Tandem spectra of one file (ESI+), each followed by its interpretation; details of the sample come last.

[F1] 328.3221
**vs (above 50% of base peak)** 311.295 [C20H39O2+]
**s (15-50%)** 247.243 [C18H31+] 265.252 [C18H33O+] 328.319 [C20H42NO2+ (precursor)]
**m (4-15%)** 121.104 135.115 149.129
**w (below 4%)** 69.071 95.085 107.084 109.104
Identity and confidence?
Probably FA 18:1 ethyl ester, C20H38O2, as [M+NH4]+. (p = 0.72). It comes off at 5.3 min.

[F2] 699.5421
**vs (above 50% of base peak)** 699.544 [C37H77N2NaO6P+ (precursor)]
**s (15-50%)** 640.470 [C34H68NNaO6P+]
**m (4-15%)** 516.476
**w (below 4%)** 146.980 494.494 [C32H64NO2+]
Annotation?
C37H77N2NaO6P+; most likely C37H77N2O6P as [M+Na]+. No structure assigned. (p = 0.96). It comes off at 5.4 min.

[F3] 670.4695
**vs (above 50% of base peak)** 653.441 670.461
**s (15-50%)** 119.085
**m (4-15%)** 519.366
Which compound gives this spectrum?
Precursor loses NH3 to 653.441. Small ions: 119.085 C9H11+. It comes off at 5.4 min.

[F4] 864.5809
**vs (above 50% of base peak)** 365.304 [C23H41O3+] 587.501 [C38H67O4+] 864.577 [C48H83NO10P+ (precursor)]
**s (15-50%)** 385.273 847.545 [C48H80O10P+]
**m (4-15%)** 363.291 [C23H39O3+] 387.290 [C25H39O3+] 806.565 [C46H81NO8P+] 829.512 829.544
**w (below 4%)** 184.075
Which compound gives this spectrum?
Best ion formula, uncertain: C48H83NO10P+. It comes off at 5.4 min.

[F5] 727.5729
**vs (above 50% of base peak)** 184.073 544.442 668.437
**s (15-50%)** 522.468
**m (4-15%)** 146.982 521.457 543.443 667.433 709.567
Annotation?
Best ion formula, uncertain: C41H80N2O6P+. A better scan would help confirm this. It comes off at 5.5 min.

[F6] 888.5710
**vs (above 50% of base peak)** 385.276 [C28H35N+•] 389.304 [C25H41O3+] 628.530 [C40H70NO4+] 888.558
**s (15-50%)** 387.290 [C25H39O3+] 627.514 628.563 828.514 [C47H75NO9P+] 853.558 [C50H80NO8P+•] 871.553 [C50H80O10P+]
**m (4-15%)** 184.074 611.497 626.530 627.541 699.549 [C44H76O4P+] 749.515 805.546 812.611 830.537 [C47H77NO9P+] 830.583 830.640 853.522
Which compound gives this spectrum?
Best ion formula, uncertain: C50H83NO10P+. (p = 0.56). It comes off at 5.5 min.

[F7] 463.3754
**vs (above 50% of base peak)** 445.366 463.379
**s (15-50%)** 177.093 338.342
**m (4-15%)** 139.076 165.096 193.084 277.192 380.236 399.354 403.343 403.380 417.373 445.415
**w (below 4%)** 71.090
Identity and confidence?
Precursor loses H2O to 445.366. Small ions: 139.076 C8H11O2+. It comes off at 5.5 min.

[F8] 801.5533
**vs (above 50% of base peak)** 219.174 [C15H23O+] 801.554 [C48H73N4O6+ (precursor)]
**s (15-50%)** 784.528 [C48H70N3O6+]
**m (4-15%)** 203.143 [C14H19O+] 728.464 [C44H62N3O6+]
Which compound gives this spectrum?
[M+NH4]+ of C48H69N3O6; best candidate, uncertain: Irganox 3114, CC(C)(C)c1cc(Cn2c(=O)n(Cc3cc(C(C)(C)C)c(O)c(C(C)(C)C)c3)c(=O)n(Cc3cc(C(C)(C)C)c(O)c(C(C)(C)C)c3)c2=O)cc(C(C)(C)C)c1O. (p = 0.66). It comes off at 5.7 min.
Structure candidates for C48H69N3O6 [M+NH4]+, most likely first: 0.66 Irganox 3114, CC(C)(C)c1cc(Cn2c(=O)n(Cc3cc(C(C)(C)C)c(O)c(C(C)(C)C)c3)c(=O)n(Cc3cc(C(C)(C)C)c(O)c(C(C)(C)C)c3)c2=O)cc(C(C)(C)C)c1O; 0.34 something else

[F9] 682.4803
**vs (above 50% of base peak)** 682.479 [C38H69NO7P+ (precursor)]
**s (15-50%)** 361.274 [C23H37O3+]
**m (4-15%)** 322.214 [C15H33NO4P+] 541.463 [C36H61O3+]
**w (below 4%)** 203.184 224.240 269.227 [C20H29+] 484.280 [C25H43NO6P+] 665.446
Identity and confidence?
Best ion formula, uncertain: C38H69NO7P+. It comes off at 5.7 min.

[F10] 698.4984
**vs (above 50% of base peak)** 681.474 [C42H65O7+]
**s (15-50%)** 119.085 [C9H11+] 698.500 [C42H68NO7+ (precursor)]
**m (4-15%)** 547.396
**w (below 4%)** 413.327
Identity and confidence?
Best ion formula, uncertain: C42H68NO7+. (p = 0.58). It comes off at 6.1 min.
Structure candidates for C42H64O7 [M+NH4]+, most likely first: 0.14 CCCCCCCCCCCCCCCCCC(=O)OCC(O)C1OC(c2ccc(C)c(C)c2)OC2COC(c3ccc(C)c(C)c3)OC21; 0.86 something else

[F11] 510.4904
**vs (above 50% of base peak)** 492.478 [C32H62NO2+]
**s (15-50%)** 236.237 [C16H30N+] 264.268 [C18H34N+] 510.490 [C32H64NO3+ (precursor)]
**m (4-15%)** 224.237 [C15H30N+] 254.249 [C16H32NO+] 474.467 [C32H60NO+]
**w (below 4%)** 282.280 462.471
What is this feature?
A weak lead: Cer 32:1;O2, C32H63NO3, [M+H]+. (p = 0.65). It comes off at 6.2 min.

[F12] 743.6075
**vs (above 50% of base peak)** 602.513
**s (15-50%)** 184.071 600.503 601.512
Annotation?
Probably SM 37:2;O2, C42H83N2O6P, as [M+H]+. A better scan would help confirm this. (p = 0.86). It comes off at 6.3 min.

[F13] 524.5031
**vs (above 50% of base peak)** 250.251 506.492 [C33H64NO2+]
**s (15-50%)** 524.505 [C33H66NO3+ (precursor)]
**m (4-15%)** 238.252 [C16H32N+] 264.270 268.263 [C17H34NO+] 488.484 [C33H62NO+]
**w (below 4%)** 476.487
Which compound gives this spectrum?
A weak lead: Cer 33:1;O2, C33H65NO3, [M+H]+. (p = 0.52). It comes off at 6.6 min.

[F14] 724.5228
**vs (above 50% of base peak)** 724.528 [C39H76NNaO7P+ (precursor)]
**s (15-50%)** 361.273 364.262
**m (4-15%)** 583.497 583.523 [C36H72O3P+]
**w (below 4%)** 203.181 266.283 [C18H36N+] 279.259 438.300 [C21H45NO6P+] 484.276 601.537 706.517 [C39H74NNaO6P+] 722.216
What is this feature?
Best ion formula, uncertain: C39H76NNaO7P+. (p = 0.51). It comes off at 6.7 min.

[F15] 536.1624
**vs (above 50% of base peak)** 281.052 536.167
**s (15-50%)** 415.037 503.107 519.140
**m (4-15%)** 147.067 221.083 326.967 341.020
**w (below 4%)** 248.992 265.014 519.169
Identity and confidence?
Likely siloxane background ion. (p = 0.95). It comes off at 6.9 min.

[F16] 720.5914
**vs (above 50% of base peak)** 720.588 [C40H83NO7P+ (precursor)]
**s (15-50%)** 184.074 [C5H15NO4P+] 579.527
**m (4-15%)** 578.525 [C33H73NO4P+]
**w (below 4%)** 577.523
Best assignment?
Best ion formula, uncertain: C40H83NO7P+. (p = 0.68). It comes off at 6.9 min.

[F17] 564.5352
**vs (above 50% of base peak)** 546.524 [C36H68NO2+]
**s (15-50%)** 262.252 [C18H32N+] 564.532 [C36H70NO3+ (precursor)]
**m (4-15%)** 264.267 [C18H34N+] 280.261 528.513 [C36H66NO+]
**w (below 4%)** 250.256
What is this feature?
A weak lead: Cer 36:2;O2, C36H69NO3, [M+H]+. (p = 0.58). It comes off at 7.0 min.

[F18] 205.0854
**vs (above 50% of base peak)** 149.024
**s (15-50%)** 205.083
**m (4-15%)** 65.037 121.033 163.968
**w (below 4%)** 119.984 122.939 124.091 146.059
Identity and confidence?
Composition C12H13O3+; not identified further. A better scan would help confirm this. It comes off at 7.1 min.

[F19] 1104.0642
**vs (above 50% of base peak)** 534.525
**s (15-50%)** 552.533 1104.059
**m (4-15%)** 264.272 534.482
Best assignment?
Composition C70H139N2O6+; not identified further. This ion alone may not settle the call. Some main peaks are unassigned, so the spectrum may be mixed. It comes off at 7.2 min.

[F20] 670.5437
**vs (above 50% of base peak)** 325.274 [C20H37O3+] 670.542 [C42H72NO5+ (precursor)]
**s (15-50%)** 385.270 653.511 [C42H69O5+]
**m (4-15%)** 293.228 [C22H29+] 311.237 [C22H31O+] 635.509
**w (below 4%)** 233.230 251.240 385.293 [C22H41O5+] 425.334 635.487
Annotation?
Best ion formula, uncertain: C42H72NO5+. A better scan would help confirm this. (p = 0.62). It comes off at 7.2 min.

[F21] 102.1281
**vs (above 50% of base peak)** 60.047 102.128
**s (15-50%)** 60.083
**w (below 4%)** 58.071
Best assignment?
Best ion formula, uncertain: C6H16N+. It comes off at 7.3 min.

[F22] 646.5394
**vs (above 50% of base peak)** 646.544 [C40H72NO5+ (precursor)]
**s (15-50%)** 311.260 [C19H35O3+] 325.275 [C20H37O3+] 611.509 629.510
**m (4-15%)** 287.240 299.260 [C18H35O3+] 313.277 [C22H35N+•] 323.260 [C23H33N+•] 337.277 [C24H35N+•] 339.290 [C21H39O3+] 349.269 361.276 377.307 [C24H41O3+]
**w (below 4%)** 133.103 203.178 269.231 327.284 363.299 375.295 387.293 644.463
Which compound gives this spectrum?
Best ion formula, uncertain: C40H72NO5+. Likely class: Glycerolipids. (p = 0.82). It comes off at 7.4 min.

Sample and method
Method: positive mode QTOF lipidomics
Run type: pooled QC
Project: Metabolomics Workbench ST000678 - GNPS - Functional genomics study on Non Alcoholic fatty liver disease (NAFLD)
